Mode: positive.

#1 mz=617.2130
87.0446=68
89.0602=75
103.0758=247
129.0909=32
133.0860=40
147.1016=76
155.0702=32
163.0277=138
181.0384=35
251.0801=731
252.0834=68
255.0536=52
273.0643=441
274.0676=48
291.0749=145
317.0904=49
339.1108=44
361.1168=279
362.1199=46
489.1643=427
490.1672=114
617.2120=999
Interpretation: Fragments with one fitting formula: 89.0602 C4H9O2+, 87.0446 C4H7O2+. Retention 247 s.

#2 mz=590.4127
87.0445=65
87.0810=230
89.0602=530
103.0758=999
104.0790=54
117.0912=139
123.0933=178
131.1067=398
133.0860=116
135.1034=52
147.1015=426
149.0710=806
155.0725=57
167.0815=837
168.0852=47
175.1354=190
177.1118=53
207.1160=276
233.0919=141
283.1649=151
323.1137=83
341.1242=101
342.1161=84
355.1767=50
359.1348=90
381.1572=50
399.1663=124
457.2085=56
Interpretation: C27H60NO12+; most likely C27H56O12 as [M+NH4]+. No structure assigned. Retention 257 s.
Peak assignments: m/z 87.0445 C4H7O2+ | m/z 87.0810 C5H11O+ | m/z 89.0602 C4H9O2+ | m/z 103.0758 C5H11O2+ | m/z 117.0912 C6H13O2+ | m/z 131.1067 C7H15O2+ | m/z 147.1015 C7H15O3+ | m/z 175.1354 C12H17N+• | m/z 177.1118 C8H17O4+ | m/z 207.1160 C16H15+

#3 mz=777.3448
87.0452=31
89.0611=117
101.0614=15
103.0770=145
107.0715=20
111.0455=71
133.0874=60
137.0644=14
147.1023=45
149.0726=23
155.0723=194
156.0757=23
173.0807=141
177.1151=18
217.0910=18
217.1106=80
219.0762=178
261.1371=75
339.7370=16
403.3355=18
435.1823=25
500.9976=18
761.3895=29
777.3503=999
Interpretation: Tentative composition C34H58NaO18+. This ion alone may not settle the call. Retention 257 s.

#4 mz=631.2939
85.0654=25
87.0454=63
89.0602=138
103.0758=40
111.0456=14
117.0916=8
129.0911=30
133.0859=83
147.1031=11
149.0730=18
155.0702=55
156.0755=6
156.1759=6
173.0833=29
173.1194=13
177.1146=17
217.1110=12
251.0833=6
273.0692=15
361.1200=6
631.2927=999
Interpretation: Tentative composition C28H48NaO14+. This ion alone may not settle the call. Retention 260 s.
Peak assignments: m/z 85.0654 C5H9O+ | m/z 87.0454 C4H7O2+ | m/z 89.0602 C4H9O2+ | m/z 103.0758 C5H11O2+ | m/z 111.0456 C6H7O2+ | m/z 117.0916 C6H13O2+ | m/z 129.0911 C7H13O2+ | m/z 147.1031 C7H15O3+ | m/z 631.2927 C28H48NaO14+ precursor

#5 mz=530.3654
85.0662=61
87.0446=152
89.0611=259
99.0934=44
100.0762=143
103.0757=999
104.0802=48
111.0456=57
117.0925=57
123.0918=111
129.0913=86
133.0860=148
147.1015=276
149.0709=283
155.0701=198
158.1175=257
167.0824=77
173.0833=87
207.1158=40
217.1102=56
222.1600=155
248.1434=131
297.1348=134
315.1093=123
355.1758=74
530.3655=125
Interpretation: Fragments with one fitting formula: 123.0918 C7H11N2+, 117.0925 C6H13O2+, 111.0456 C6H7O2+, 89.0611 C4H9O2+, 87.0446 C4H7O2+, 85.0662 C5H9O+. Possible markers: 89.0611 (polyethylene glycol unit). Retention 267 s.

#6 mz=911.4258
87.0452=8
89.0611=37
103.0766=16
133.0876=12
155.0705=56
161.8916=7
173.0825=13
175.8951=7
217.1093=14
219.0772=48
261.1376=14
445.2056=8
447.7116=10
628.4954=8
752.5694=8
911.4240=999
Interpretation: Tentative composition C40H72KO20+. This ion alone may not settle the call. Retention 268 s.
Peak assignments: m/z 87.0452 C4H7O2+ | m/z 89.0611 C4H9O2+ | m/z 103.0766 C5H11O2+ | m/z 173.0825 C8H13O4+ | m/z 217.1093 C10H17O5+ | m/z 219.0772 C11H16KO2+ | m/z 911.4240 C40H72KO20+ precursor

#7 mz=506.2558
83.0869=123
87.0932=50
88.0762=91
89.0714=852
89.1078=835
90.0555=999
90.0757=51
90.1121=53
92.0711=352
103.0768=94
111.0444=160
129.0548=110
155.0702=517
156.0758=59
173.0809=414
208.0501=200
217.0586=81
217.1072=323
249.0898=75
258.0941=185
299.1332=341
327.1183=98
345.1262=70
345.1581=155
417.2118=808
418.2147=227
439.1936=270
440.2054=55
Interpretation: Fragments with one fitting formula: 103.0768 C5H11O2+, 92.0711 C3H10NO2+, 90.0555 C3H8NO2+, 89.1078 C4H13N2+, 89.0714 C3H9N2O+, 88.0762 C4H10NO+, 87.0932 C4H11N2+, 83.0869 C6H11+. Retention 280 s.

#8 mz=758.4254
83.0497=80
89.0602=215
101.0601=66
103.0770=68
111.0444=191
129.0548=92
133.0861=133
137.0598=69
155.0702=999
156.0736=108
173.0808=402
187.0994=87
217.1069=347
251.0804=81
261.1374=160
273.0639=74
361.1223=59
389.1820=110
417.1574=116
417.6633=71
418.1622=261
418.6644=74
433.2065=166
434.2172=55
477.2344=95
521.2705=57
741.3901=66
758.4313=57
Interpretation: Fragments with one fitting formula: 89.0602 C4H9O2+. Possible markers: 89.0602 (polyethylene glycol unit). Candidate ion formulas, none certain: C45H60NO9+ (89% of fragment height). Retention 283 s.

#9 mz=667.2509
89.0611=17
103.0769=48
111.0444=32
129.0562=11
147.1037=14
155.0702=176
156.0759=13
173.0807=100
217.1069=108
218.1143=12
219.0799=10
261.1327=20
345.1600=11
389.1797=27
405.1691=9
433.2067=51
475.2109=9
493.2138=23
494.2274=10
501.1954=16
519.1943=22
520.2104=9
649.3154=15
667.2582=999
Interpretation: Fragments with one fitting formula: 103.0769 C5H11O2+, 89.0611 C4H9O2+. Retention 285 s.

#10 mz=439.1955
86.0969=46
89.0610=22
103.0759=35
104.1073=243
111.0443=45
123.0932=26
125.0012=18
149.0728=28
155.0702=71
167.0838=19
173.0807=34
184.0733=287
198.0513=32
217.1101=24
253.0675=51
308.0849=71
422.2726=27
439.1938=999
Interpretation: Fragments with one fitting formula: 123.0932 C7H11N2+, 104.1073 C5H14NO+, 89.0610 C4H9O2+, 86.0969 C5H12N+. Possible markers: 104.1073 (choline). Retention 288 s.

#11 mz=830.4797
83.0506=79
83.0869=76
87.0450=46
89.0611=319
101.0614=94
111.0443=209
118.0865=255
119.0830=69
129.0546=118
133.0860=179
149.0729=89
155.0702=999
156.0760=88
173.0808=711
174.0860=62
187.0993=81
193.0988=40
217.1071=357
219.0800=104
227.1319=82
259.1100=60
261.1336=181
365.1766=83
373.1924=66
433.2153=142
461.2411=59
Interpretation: Fragments with one fitting formula: 118.0865 C5H12NO2+, 89.0611 C4H9O2+, 83.0869 C6H11+, 83.0506 C5H7O+. Possible markers: 89.0611 (polyethylene glycol unit). Retention 289 s.

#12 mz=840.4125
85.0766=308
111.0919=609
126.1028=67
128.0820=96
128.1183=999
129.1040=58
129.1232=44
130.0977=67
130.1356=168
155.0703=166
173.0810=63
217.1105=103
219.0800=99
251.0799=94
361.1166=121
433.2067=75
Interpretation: Fragments with one fitting formula: 111.0919 C6H11N2+, 85.0766 C4H9N2+. Retention 289 s.

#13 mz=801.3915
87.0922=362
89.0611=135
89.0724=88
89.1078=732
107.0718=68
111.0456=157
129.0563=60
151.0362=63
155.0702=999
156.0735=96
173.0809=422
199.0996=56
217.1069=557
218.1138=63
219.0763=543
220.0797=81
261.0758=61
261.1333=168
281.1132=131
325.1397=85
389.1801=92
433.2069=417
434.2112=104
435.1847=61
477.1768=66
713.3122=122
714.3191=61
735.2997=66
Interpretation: Fragments with one fitting formula: 111.0456 C6H7O2+, 89.1078 C4H13N2+, 89.0724 C3H9N2O+, 89.0611 C4H9O2+, 87.0922 C4H11N2+. Retention 291 s.

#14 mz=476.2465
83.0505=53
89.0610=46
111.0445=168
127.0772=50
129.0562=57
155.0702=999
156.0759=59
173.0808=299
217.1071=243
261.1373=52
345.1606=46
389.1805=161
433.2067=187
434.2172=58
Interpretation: Fragments with one fitting formula: 83.0505 C5H7O+. Candidate ion formulas, none certain: C22H38NO10+ (90% of fragment height). Retention 293 s.

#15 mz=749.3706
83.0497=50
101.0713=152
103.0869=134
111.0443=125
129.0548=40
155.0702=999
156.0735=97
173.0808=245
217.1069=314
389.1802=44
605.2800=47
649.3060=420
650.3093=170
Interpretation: Fragments with one fitting formula: 103.0869 C4H11N2O+, 101.0713 C4H9N2O+. Retention 294 s.

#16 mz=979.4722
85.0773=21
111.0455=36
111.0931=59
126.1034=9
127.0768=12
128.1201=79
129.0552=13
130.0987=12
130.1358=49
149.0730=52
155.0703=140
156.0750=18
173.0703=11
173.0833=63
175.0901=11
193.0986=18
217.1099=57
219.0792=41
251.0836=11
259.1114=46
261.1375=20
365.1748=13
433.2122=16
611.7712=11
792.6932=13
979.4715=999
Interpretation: Tentative composition C44H76NaO22+. This ion alone may not settle the call. Retention 304 s.
Peak assignments: m/z 111.0455 C6H7O2+ | m/z 127.0768 C7H11O2+ | m/z 129.0552 C6H9O3+ | m/z 979.4715 C44H76NaO22+ precursor

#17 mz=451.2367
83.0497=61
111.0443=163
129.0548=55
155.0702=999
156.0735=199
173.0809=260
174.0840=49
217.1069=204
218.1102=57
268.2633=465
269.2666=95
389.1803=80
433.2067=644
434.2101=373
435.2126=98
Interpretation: The ion is C20H36NO10+. The selected precursor is its M+1 isotope peak. Retention 315 s.

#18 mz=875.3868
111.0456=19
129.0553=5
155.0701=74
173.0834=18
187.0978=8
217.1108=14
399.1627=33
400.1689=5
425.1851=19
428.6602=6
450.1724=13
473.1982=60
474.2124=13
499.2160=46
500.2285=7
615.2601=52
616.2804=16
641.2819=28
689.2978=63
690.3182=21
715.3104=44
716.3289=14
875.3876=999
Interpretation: Tentative composition C39H64NaO20+. Retention 316 s.
Peak assignments: m/z 111.0456 C6H7O2+ | m/z 129.0553 C6H9O3+ | m/z 187.0978 C9H15O4+ | m/z 425.1851 C21H29O9+ | m/z 474.2124 C22H34O11+• | m/z 615.2601 C27H44NaO14+ | m/z 689.2978 C30H50NaO16+ | m/z 875.3876 C39H64NaO20+ precursor

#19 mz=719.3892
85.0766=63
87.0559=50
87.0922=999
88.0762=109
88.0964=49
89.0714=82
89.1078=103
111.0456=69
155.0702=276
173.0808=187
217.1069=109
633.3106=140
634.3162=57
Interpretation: Fragments with one fitting formula: 111.0456 C6H7O2+, 89.1078 C4H13N2+, 89.0714 C3H9N2O+, 88.0762 C4H10NO+, 87.0922 C4H11N2+, 87.0559 C3H7N2O+, 85.0766 C4H9N2+. Retention 320 s.

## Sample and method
Organism or sample type: Homo sapiens
MS platform: Q Exactive
Preparation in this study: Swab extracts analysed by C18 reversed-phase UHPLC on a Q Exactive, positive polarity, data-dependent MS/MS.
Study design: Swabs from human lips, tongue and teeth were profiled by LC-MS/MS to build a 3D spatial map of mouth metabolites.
Material: mouth swab
Method: C18 RP-UHPLC, Q Exactive, positive mode
Dataset: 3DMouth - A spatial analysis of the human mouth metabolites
